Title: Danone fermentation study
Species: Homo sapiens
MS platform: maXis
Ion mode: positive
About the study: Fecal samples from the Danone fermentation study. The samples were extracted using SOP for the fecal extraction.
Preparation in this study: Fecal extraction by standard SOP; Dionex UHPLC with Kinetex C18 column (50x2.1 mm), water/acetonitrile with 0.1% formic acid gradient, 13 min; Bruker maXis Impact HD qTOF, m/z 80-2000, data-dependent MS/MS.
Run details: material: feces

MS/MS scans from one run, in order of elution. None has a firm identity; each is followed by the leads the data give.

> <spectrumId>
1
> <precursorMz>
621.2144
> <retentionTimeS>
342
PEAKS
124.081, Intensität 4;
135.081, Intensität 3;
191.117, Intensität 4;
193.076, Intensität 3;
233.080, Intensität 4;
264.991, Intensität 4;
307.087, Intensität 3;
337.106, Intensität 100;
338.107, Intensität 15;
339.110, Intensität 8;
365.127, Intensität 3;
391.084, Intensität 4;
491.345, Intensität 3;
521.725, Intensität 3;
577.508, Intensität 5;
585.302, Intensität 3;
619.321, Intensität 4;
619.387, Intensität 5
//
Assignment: Ranked ion formulas (unconfirmed): C25H37N2O16+ (score 0.11, explains 68%). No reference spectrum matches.

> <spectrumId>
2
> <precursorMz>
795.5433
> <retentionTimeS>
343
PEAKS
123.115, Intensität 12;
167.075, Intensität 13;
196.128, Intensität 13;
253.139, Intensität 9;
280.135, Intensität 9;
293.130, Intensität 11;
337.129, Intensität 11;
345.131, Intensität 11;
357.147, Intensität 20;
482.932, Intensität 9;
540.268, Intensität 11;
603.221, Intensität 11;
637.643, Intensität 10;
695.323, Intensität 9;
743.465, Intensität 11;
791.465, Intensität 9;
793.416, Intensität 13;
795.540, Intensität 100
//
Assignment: Ion formula probably C39H80NaO14+. This ion alone may not settle the call.

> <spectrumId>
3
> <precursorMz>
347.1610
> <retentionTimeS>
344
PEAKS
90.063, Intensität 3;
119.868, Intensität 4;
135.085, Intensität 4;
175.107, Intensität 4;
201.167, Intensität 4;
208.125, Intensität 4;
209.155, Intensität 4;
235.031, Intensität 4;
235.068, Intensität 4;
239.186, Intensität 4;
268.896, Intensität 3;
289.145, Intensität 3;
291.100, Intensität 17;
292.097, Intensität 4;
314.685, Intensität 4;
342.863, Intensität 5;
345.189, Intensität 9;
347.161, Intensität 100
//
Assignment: Ion formula probably C14H29NaO6P+. This scan alone may not settle the call.

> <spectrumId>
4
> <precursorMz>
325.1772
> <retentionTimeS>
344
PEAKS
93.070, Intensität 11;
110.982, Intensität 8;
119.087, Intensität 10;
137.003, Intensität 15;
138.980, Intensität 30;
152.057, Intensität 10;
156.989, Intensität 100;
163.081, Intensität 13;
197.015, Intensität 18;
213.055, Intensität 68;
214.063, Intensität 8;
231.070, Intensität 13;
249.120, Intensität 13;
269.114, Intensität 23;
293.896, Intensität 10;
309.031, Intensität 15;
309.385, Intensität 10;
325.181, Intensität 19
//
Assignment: Composition C14H30O6P+; not identified further. This scan alone may not settle the call.

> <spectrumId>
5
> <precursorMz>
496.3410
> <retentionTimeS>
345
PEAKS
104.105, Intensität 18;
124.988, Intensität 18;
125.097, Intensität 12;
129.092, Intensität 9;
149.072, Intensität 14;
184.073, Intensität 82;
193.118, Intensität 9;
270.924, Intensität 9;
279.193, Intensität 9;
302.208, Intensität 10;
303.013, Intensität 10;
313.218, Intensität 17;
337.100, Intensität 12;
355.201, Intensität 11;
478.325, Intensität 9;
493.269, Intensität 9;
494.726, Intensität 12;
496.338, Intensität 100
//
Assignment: Composition C24H51NO7P+; not identified further.

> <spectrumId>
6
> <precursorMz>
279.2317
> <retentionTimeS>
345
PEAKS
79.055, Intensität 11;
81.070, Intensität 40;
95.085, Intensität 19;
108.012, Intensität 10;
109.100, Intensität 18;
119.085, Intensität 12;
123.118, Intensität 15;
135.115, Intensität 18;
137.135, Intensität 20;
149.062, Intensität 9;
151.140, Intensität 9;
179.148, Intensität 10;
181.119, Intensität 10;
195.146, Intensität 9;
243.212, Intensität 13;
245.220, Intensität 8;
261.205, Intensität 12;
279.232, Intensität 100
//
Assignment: Composition C18H31O2+; not identified further.

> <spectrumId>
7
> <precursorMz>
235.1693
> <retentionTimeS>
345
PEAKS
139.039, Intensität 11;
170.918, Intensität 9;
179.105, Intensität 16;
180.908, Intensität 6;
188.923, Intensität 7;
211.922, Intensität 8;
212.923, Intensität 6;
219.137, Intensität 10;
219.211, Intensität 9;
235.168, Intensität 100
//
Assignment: Ion formula probably C15H23O2+.

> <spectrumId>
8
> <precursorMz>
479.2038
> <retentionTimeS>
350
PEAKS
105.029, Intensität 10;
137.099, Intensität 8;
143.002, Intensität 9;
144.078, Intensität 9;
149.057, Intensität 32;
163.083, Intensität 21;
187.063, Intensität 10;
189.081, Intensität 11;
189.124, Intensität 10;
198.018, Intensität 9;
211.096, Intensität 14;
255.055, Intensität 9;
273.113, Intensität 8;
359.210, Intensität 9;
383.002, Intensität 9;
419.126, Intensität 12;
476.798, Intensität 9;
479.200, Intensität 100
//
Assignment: Ion formula probably C26H32NaO7+. This ion alone may not settle the call.
